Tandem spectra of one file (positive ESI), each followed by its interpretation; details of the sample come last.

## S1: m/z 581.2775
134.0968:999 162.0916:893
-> The ion is C24H46NaO14+. This ion alone may not settle the call. RT 9.2 min.

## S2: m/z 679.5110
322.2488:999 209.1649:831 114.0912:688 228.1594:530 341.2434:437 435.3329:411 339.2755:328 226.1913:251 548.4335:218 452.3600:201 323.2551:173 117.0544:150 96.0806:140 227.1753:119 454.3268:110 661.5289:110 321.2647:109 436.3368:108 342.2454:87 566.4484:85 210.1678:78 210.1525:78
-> Ion formula probably C36H67N6O6+. A better scan would help confirm this. RT 8.4 min.
Peak formulas, by exact mass: 548.4335 = C34H54N5O+; 454.3268 = C24H44N3O5+; 452.3600 = C24H46N5O3+; 435.3329 = C24H43N4O3+; 341.2434 = C18H33N2O4+; 339.2755 = C18H35N4O2+; 322.2488 = C18H32N3O2+; 321.2647 = C18H33N4O+; 228.1594 = C12H22NO3+; 227.1753 = C12H23N2O2+; 226.1913 = C12H24N3O+; 209.1649 = C12H21N2O+; 117.0544 = C5H9O3+; 114.0912 = C6H12NO+; 96.0806 = C6H10N+

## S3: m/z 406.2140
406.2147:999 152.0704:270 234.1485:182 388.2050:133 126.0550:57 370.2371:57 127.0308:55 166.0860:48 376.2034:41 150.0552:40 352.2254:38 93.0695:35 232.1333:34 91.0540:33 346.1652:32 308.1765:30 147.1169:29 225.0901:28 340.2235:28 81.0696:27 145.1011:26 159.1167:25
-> Mass differences fit CH2O to 376.2034, HCl to 370.2371. By mass alone: 159.1167 C12H15+, 152.0704 C8H10NO2+, 147.1169 C11H15+, 145.1011 C11H13+, 126.0550 C6H8NO2+, 93.0695 C7H9+, 91.0540 C7H7+, 81.0696 C6H9+. RT 9.3 min.

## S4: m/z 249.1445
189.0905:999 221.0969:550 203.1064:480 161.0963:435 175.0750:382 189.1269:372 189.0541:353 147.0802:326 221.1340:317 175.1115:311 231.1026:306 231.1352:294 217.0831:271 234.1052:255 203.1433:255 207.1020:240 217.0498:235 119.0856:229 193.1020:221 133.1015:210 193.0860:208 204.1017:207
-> Ion formula probably C10H21N2O5+. A better scan would help confirm this. RT 8.2 min.

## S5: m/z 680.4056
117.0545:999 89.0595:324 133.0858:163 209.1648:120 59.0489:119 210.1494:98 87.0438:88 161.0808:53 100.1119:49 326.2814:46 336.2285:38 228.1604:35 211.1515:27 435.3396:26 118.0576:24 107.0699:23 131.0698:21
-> Tentatively COC(=O)COCCOCCOCCOCCOCCOCCOCCOCCOCCOCCOCCOCCOCCO (C29H58O16, [M+NH4]+). Likely class: Carboxylic acids and derivatives. RT 8.7 min.
Peak formulas, by exact mass: 210.1494 = C12H20NO2+; 161.0808 = C7H13O4+; 133.0858 = C6H13O3+; 117.0545 = C5H9O3+; 89.0595 = C4H9O2+; 87.0438 = C4H7O2+; 59.0489 = C3H7O+
Possible structures for C29H58O16 [M+NH4]+ (probability): COC(=O)COCCOCCOCCOCCOCCOCCOCCOCCOCCOCCOCCOCCOCCO: 0.66; O=C(O)CCOCCOCCOCCOCCOCCOCCOCCOCCOCCOCCOCCOCCOCCO: 0.03; not listed: 0.31

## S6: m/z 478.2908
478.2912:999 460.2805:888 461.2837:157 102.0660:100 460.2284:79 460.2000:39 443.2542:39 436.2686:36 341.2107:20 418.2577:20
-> Likely formula C25H39N3O6 ([M+H]+, ion C25H40N3O6+). RT 8.5 min.
Peak formulas, by exact mass: 478.2912 = precursor; 460.2805 = C25H38N3O5+; 443.2542 = C25H35N2O5+; 436.2686 = C24H38NO6+; 102.0660 = C3H8N3O+

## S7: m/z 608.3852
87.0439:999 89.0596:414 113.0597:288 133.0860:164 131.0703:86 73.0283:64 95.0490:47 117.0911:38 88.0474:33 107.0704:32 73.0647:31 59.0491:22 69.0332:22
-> [M+NH4]+ of C26H54O14, probably HO-PEG13-OH, OCCOCCOCCOCCOCCOCCOCCOCCOCCOCCOCCOCCOCCO. Likely class: Organooxygen compounds. RT 8.3 min.
Peak formulas, by exact mass: 133.0860 = C6H13O3+ (piece *CCOCCOCCO); 131.0703 = C6H11O3+; 113.0597 = C6H9O2+; 95.0490 = C6H7O+; 89.0596 = C4H9O2+ (piece *CCOCCO); 87.0439 = C4H7O2+; 73.0283 = C3H5O2+
Possible structures for C26H54O14 [M+NH4]+ (probability): HO-PEG13-OH, OCCOCCOCCOCCOCCOCCOCCOCCOCCOCCOCCOCCOCCO: 0.78; not listed: 0.22

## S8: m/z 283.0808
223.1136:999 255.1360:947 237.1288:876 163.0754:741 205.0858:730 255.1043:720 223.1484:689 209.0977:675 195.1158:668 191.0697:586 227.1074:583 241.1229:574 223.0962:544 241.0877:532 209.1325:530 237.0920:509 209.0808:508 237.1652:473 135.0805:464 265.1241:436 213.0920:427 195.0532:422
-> The ion is C13H15O7+. A better scan would help confirm this. RT 9.1 min.

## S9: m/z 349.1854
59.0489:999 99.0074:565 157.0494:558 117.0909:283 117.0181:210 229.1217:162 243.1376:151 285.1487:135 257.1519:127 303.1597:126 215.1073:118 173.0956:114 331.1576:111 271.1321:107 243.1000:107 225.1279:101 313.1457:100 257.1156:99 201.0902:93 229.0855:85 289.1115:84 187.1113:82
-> Likely formula C16H28O8 ([M+H]+, ion C16H29O8+). RT 8.7 min.
Peak formulas, by exact mass: 229.1217 = C15H17O2+; 215.1073 = C14H15O2+; 201.0902 = C13H13O2+; 187.1113 = C13H15O+; 173.0956 = C12H13O+; 157.0494 = C7H9O4+; 117.0909 = C6H13O2+; 117.0181 = C4H5O4+; 99.0074 = C4H3O3+; 59.0489 = C3H7O+

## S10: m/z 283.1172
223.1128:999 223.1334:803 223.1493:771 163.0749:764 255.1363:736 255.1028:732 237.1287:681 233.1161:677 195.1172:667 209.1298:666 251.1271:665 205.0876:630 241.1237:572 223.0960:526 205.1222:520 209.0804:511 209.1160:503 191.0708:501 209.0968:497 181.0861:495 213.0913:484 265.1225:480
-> Ion formula probably C14H19O6+. A better scan would help confirm this. RT 9.4 min.

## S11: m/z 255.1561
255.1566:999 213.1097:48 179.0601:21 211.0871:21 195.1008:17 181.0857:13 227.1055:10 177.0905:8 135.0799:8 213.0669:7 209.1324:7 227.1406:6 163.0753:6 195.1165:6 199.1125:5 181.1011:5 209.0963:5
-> Ion formula probably C12H24NaO4+. RT 9.4 min.

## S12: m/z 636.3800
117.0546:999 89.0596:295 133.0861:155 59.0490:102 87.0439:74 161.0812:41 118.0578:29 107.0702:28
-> [M+NH4]+ of C27H54O15, probably COC(=O)COCCOCCOCCOCCOCCOCCOCCOCCOCCOCCOCCOCCO. Likely class: Carboxylic acids and derivatives. RT 8.4 min.
Peak formulas, by exact mass: 161.0812 = C7H13O4+; 133.0861 = C6H13O3+ (piece *CCOCCOCCO); 117.0546 = C5H9O3+; 89.0596 = C4H9O2+ (piece *CCOCCO); 87.0439 = C4H7O2+; 59.0490 = C3H7O+
Possible structures for C27H54O15 [M+NH4]+ (probability): COC(=O)COCCOCCOCCOCCOCCOCCOCCOCCOCCOCCOCCOCCO: 0.74; O=C(O)CCOCCOCCOCCOCCOCCOCCOCCOCCOCCOCCOCCOCCO: 0.06; not listed: 0.20

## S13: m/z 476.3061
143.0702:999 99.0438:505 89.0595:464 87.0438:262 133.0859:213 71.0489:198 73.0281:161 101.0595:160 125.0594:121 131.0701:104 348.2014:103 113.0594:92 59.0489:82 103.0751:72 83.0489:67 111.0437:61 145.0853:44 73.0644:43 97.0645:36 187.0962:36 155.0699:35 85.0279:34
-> Likely formula C20H42O11 ([M+NH4]+, ion C20H46NO11+). RT 8.8 min.
Peak formulas, by exact mass: 145.0853 = C7H13O3+; 143.0702 = C7H11O3+; 133.0859 = C6H13O3+; 131.0701 = C6H11O3+; 125.0594 = C7H9O2+; 113.0594 = C6H9O2+; 111.0437 = C6H7O2+; 103.0751 = C5H11O2+; 101.0595 = C5H9O2+; 99.0438 = C5H7O2+; 89.0595 = C4H9O2+; 87.0438 = C4H7O2+; 83.0489 = C5H7O+; 73.0644 = C4H9O+; 73.0281 = C3H5O2+; 71.0489 = C4H7O+; 59.0489 = C3H7O+
Possible structures for C20H42O11 [M+NH4]+ (probability): decaethylene glycol, OCCOCCOCCOCCOCCOCCOCCOCCOCCOCCO: 0.12; not listed: 0.88

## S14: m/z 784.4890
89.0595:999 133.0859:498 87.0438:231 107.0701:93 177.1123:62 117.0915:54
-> [M+NH4]+ of C34H70O18, probably HO-PEG17-OH, OCCOCCOCCOCCOCCOCCOCCOCCOCCOCCOCCOCCOCCOCCOCCOCCOCCO. RT 8.3 min.
Peak formulas, by exact mass: 177.1123 = C8H17O4+ (piece *CCOCCOCCOCCO); 133.0859 = C6H13O3+ (piece *CCOCCOCCO); 117.0915 = C6H13O2+; 107.0701 = C4H11O3+ (piece *OCCOCCO); 89.0595 = C4H9O2+ (piece *CCOCCO); 87.0438 = C4H7O2+
Possible structures for C34H70O18 [M+NH4]+ (probability): HO-PEG17-OH, OCCOCCOCCOCCOCCOCCOCCOCCOCCOCCOCCOCCOCCOCCOCCOCCOCCO: 0.87; not listed: 0.13

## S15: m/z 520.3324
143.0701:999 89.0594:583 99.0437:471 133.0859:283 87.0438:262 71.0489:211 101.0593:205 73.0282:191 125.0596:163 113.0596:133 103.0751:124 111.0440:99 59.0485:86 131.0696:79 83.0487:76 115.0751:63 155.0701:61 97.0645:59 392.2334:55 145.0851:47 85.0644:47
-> Likely formula C22H46O12 ([M+NH4]+, ion C22H50NO12+). RT 9.2 min.
Peak formulas, by exact mass: 155.0701 = C8H11O3+; 145.0851 = C7H13O3+; 143.0701 = C7H11O3+; 133.0859 = C6H13O3+; 131.0696 = C6H11O3+; 125.0596 = C7H9O2+; 115.0751 = C6H11O2+; 113.0596 = C6H9O2+; 111.0440 = C6H7O2+; 103.0751 = C5H11O2+; 101.0593 = C5H9O2+; 99.0437 = C5H7O2+; 97.0645 = C6H9O+; 89.0594 = C4H9O2+; 87.0438 = C4H7O2+; 85.0644 = C5H9O+; 83.0487 = C5H7O+; 73.0282 = C3H5O2+; 71.0489 = C4H7O+; 59.0485 = C3H7O+
Possible structures for C22H46O12 [M+NH4]+ (probability): undecaethylene glycol, OCCOCCOCCOCCOCCOCCOCCOCCOCCOCCOCCO: 0.10; not listed: 0.90

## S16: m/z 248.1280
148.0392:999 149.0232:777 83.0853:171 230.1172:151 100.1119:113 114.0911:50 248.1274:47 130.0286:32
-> [M+H]+ of C14H17NO3, probably 2-(cyclohexylcarbamoyl)benzoic acid, O=C(O)c1ccccc1C(=O)NC1CCCCC1. Likely class: Benzene and substituted derivatives. RT 9.2 min.
Peak formulas, by exact mass: 248.1274 = precursor; 230.1172 = C14H16NO2+; 149.0232 = C8H5O3+ (piece *C(=O)c1ccccc1C(=O)O); 148.0392 = C8H6NO2+; 114.0911 = C6H12NO+; 100.1119 = C6H14N+ (piece *NC1CCCCC1); 83.0853 = C6H11+ (piece *C1CCCCC1)
Possible structures for C14H17NO3 [M+H]+ (probability): 2-(cyclohexylcarbamoyl)benzoic acid, O=C(O)c1ccccc1C(=O)NC1CCCCC1: 0.76; not listed: 0.24

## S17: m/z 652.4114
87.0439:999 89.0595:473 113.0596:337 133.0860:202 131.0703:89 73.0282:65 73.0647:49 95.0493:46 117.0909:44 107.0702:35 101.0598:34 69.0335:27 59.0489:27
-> Tentatively HO-PEG14-OH, OCCOCCOCCOCCOCCOCCOCCOCCOCCOCCOCCOCCOCCOCCO (C28H58O15, [M+NH4]+). Likely class: Organooxygen compounds. RT 8.6 min.
Peak formulas, by exact mass: 133.0860 = C6H13O3+; 131.0703 = C6H11O3+; 117.0909 = C6H13O2+; 113.0596 = C6H9O2+; 95.0493 = C6H7O+; 89.0595 = C4H9O2+; 87.0439 = C4H7O2+; 73.0647 = C4H9O+; 73.0282 = C3H5O2+
Possible structures for C28H58O15 [M+NH4]+ (probability): HO-PEG14-OH, OCCOCCOCCOCCOCCOCCOCCOCCOCCOCCOCCOCCOCCOCCO: 0.68; not listed: 0.32

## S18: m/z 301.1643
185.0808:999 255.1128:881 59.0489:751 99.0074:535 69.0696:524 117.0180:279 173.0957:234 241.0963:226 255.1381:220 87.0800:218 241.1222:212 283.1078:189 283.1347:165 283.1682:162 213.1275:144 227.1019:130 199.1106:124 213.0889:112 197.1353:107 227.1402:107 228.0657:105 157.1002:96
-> Ion formula probably C15H25O6+. A better scan would help confirm this. RT 9.3 min.
Peak formulas, by exact mass: 199.1106 = C14H15O+; 185.0808 = C9H13O4+; 173.0957 = C12H13O+; 157.1002 = C12H13+; 117.0180 = C4H5O4+; 99.0074 = C4H3O3+; 87.0800 = C5H11O+; 69.0696 = C5H9+; 59.0489 = C3H7O+

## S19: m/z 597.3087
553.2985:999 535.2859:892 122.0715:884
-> The ion is C25H50NaO14+. This ion alone may not settle the call. RT 8.1 min.

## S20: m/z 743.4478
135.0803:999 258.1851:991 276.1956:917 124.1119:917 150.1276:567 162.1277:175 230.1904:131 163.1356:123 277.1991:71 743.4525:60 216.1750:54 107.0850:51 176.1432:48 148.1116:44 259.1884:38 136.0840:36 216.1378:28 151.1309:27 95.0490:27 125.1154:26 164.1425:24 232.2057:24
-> Formula candidates: C41H63N2O10+ (score 0.17, explains 88%). By mass alone: 162.1277 C11H16N+, 150.1276 C10H16N+, 135.0803 C9H11O+, 124.1119 C8H14N+, 107.0850 C8H11+. RT 9.3 min.

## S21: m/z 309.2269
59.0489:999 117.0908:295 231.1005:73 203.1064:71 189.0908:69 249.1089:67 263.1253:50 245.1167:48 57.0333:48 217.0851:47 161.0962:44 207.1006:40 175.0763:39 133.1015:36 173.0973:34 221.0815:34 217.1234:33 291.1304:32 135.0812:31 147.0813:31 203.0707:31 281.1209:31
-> Likely formula C15H32O6 ([M+H]+, ion C15H33O6+). Likely class: Organooxygen compounds. RT 8.2 min.
Peak formulas, by exact mass: 161.0962 = C11H13O+; 117.0908 = C6H13O2+; 59.0489 = C3H7O+; 57.0333 = C3H5O+
Possible structures for C15H32O6 [M+H]+ (probability): PPG (5), CC(O)COC(C)COC(C)COC(C)COC(C)CO: 0.24; not listed: 0.76

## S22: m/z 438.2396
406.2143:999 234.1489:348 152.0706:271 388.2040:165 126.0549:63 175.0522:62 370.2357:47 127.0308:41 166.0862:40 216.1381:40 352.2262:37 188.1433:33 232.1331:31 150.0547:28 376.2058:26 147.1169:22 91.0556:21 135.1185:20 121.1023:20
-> Formula candidates: C23H37NO5P+ (score 0.12, explains 83%). Mass differences fit CH4O to 406.2143. By mass alone: 152.0706 C8H10NO2+, 126.0549 C6H8NO2+. RT 9.3 min.

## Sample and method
Source given for the study: environmental samples
Instrument: Q Exactive
Preparation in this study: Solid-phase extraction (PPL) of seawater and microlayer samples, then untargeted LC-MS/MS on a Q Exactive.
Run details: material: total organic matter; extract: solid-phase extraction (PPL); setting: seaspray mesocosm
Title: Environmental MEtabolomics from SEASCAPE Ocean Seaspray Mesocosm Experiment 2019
